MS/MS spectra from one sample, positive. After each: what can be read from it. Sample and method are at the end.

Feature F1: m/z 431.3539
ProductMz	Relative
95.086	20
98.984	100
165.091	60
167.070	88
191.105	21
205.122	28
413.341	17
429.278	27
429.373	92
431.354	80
The ion is C28H47O3+. A better scan would help confirm this. Retention 9.2 min.

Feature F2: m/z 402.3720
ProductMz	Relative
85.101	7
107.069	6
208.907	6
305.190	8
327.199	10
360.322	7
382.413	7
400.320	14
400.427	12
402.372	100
Tentative composition C27H48NO+. A better scan would help confirm this. Retention 9.1 min.

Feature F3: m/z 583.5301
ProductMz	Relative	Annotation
139.106	13
263.235	11	C18H31O+
265.252	67	C18H33O+
266.253	19
283.262	100	C18H35O2+
284.270	17
299.256	17	C18H35O3+
547.510	15	C36H67O3+ (2 H2O lost)
581.274	13
581.396	16
Tentative composition C36H71O5+. Confidence 0.89. Retention 9.5 min.
Chance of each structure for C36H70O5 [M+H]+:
- 12-(12-hydroxyoctadecanoyloxy)octadecanoic acid, CCCCCCC(O)CCCCCCCCCCC(=O)OC(CCCCCC)CCCCCCCCCCC(=O)O, p=0.19
- 12-(7-hydroxyoctadecanoyloxy)octadecanoic acid, CCCCCCCCCCCC(O)CCCCCC(=O)OC(CCCCCC)CCCCCCCCCCC(=O)O, p=0.08
- something else, p=0.73

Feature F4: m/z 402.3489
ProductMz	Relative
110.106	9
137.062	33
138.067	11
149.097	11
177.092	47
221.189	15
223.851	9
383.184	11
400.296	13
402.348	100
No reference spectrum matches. No confident formula. Retention 9.2 min.

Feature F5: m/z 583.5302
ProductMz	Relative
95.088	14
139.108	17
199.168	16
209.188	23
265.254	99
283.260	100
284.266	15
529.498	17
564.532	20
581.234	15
Tentative composition C36H71O5+. A better scan would help confirm this. Retention 9.6 min.

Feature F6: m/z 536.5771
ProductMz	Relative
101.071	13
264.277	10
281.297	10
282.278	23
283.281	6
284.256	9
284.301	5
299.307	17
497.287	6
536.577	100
Tentative composition C36H74NO+. A better scan would help confirm this. Retention 9.5 min.

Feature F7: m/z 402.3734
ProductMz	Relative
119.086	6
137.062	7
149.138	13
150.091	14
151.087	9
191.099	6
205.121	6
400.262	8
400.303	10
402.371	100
Tentative composition C27H48NO+. A better scan would help confirm this. Retention 9.1 min.

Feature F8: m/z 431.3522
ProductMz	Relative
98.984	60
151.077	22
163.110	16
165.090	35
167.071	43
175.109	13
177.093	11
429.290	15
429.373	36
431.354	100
Tentative composition C28H47O3+. Retention 9.2 min.

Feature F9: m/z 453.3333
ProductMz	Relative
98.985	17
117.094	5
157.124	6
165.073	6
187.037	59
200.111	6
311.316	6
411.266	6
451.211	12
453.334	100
Tentative composition C30H45O3+. A better scan would help confirm this. Retention 9.2 min.

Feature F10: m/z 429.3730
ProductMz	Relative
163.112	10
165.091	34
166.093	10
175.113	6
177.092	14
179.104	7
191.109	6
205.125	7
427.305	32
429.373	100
The ion is C29H49O2+. Retention 9.1 min.

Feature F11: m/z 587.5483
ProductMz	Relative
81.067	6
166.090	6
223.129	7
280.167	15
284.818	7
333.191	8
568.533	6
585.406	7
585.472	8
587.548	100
Tentative composition C36H72N2NaO2+. Another ion of the same compound would help confirm this. Retention 9.0 min.

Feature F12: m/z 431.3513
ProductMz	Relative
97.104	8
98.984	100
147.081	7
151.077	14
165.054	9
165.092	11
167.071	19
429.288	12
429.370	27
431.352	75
Tentative composition C28H47O3+. Much of the strong signal is not assigned to this ion. Retention 9.2 min.

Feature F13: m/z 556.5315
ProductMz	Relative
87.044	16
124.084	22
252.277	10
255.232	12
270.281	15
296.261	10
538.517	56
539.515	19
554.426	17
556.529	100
A weak lead: Cer 34:0;O3, C34H69NO4, [M+H]+. Retention 9.3 min.

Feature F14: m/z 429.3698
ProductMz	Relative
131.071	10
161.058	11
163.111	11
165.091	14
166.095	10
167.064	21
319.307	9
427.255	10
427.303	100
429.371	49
The ion is C29H49O2+. A better scan would help confirm this. Much of the strong signal is not assigned to this ion. Retention 9.1 min.

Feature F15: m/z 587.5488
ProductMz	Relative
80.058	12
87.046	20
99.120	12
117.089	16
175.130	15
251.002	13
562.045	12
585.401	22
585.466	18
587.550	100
Tentative composition C36H72N2NaO2+. Another ion of the same compound would help confirm this. Retention 8.9 min.

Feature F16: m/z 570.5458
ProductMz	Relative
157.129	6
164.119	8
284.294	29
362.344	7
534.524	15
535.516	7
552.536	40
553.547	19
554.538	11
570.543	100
A weak lead: Cer 35:0;O3, C35H71NO4, [M+H]+. Retention 9.6 min.

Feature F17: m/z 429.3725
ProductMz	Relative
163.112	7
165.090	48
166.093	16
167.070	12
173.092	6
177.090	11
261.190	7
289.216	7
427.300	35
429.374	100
The ion is C29H49O2+. Retention 9.1 min.

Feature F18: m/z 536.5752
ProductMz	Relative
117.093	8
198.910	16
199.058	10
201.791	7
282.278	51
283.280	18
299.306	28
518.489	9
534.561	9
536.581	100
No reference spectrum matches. No confident formula. Retention 9.5 min.

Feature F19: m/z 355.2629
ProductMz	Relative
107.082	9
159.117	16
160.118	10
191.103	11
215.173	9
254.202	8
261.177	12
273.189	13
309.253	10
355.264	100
Tentative composition C24H35O2+. Retention 9.4 min.

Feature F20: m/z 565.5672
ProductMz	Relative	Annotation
281.294	10	C18H37N2+
282.278	76	C18H36NO+
283.281	16
299.305	15	C18H39N2O+
309.324	19
310.310	79	C20H40NO+
311.313	20
327.339	13
328.339	7
565.567	100	C36H73N2O2+ precursor
Likely N-[2-(hexadecanoylamino)ethyl]octadecanamide, CCCCCCCCCCCCCCCCCC(=O)NCCNC(=O)CCCCCCCCCCCCCCC or a close isomer (C36H72N2O2, [M+H]+). Class: Fatty Acyls. A better scan would help confirm this. Confidence 0.74. Retention 9.0 min.
Chance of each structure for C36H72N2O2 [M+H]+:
- N-[2-(hexadecanoylamino)ethyl]octadecanamide, CCCCCCCCCCCCCCCCCC(=O)NCCNC(=O)CCCCCCCCCCCCCCC, p=0.74
- something else, p=0.26

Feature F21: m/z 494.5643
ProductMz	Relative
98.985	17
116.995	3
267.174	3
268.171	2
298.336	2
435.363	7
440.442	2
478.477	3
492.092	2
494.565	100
Tentative composition C34H72N+. A better scan would help confirm this. Retention 9.0 min.

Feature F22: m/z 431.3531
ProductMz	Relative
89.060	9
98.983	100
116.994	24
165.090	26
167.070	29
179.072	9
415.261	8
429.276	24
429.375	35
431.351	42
Tentative composition C28H47O3+. A better scan would help confirm this. Much of the strong signal is not assigned to this ion. Retention 9.2 min.

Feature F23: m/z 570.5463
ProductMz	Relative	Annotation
89.063	5
266.286	10
267.284	5
284.298	13
298.308	6
535.525	5
552.535	38	C35H70NO3+ (H2O lost)
553.542	28
554.536	5
570.543	100	C35H72NO4+ precursor
Ion C35H72NO4+, likely [M+H]+ of C35H71NO4; structure open. Class: Sphingolipids. A better scan would help confirm this. Confidence 0.92. Retention 9.6 min.

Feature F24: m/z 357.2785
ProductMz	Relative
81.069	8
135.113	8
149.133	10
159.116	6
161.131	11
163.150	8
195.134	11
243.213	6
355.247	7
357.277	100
The ion is C24H37O2+. Retention 8.9 min.

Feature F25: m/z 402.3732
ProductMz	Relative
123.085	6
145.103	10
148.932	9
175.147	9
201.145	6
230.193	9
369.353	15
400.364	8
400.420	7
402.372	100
Tentative composition C27H48NO+. Retention 9.4 min.

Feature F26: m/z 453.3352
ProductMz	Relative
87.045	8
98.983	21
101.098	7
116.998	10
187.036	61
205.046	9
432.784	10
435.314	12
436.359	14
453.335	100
The ion is C30H45O3+. A better scan would help confirm this. Retention 9.2 min.

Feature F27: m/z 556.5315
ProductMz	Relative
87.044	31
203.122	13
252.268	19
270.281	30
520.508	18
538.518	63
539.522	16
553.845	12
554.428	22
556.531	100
Tentative composition C34H70NO4+. Retention 9.3 min.

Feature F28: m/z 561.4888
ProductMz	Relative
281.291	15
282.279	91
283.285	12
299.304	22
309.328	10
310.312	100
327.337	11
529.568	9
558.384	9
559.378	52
Tentative composition C36H65O4+. A better scan would help confirm this. Much of the strong signal is not assigned to this ion. Retention 9.2 min.

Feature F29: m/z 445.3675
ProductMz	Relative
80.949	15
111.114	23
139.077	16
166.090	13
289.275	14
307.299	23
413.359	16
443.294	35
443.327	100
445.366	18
Tentative composition C29H49O3+. Retention 9.0 min.

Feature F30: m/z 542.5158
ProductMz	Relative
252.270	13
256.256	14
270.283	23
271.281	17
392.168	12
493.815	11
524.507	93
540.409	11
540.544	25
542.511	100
The ion is C33H68NO4+. A better scan would help confirm this. Retention 9.1 min.

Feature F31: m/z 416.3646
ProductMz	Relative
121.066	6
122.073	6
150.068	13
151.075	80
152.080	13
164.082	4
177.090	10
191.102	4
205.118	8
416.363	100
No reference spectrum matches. Formula candidates: C24H51NO2P+ 0.11. Retention 9.4 min.

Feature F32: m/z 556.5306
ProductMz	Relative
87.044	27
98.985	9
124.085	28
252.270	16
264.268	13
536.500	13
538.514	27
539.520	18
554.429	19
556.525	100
Tentative composition C34H70NO4+. Retention 9.2 min.

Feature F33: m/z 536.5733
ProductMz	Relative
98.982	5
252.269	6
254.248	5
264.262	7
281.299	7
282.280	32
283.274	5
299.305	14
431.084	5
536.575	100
Tentative composition C36H74NO+. A better scan would help confirm this. Retention 9.5 min.

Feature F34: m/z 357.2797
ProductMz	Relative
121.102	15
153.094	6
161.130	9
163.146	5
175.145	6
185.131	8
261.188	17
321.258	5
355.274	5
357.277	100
Tentative composition C24H37O2+. Retention 8.9 min.

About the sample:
Source: Homo sapiens
MS platform: maXis
Study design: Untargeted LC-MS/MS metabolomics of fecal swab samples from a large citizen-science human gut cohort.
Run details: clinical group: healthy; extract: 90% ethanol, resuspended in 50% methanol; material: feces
Project: AmericanGut3K dataset
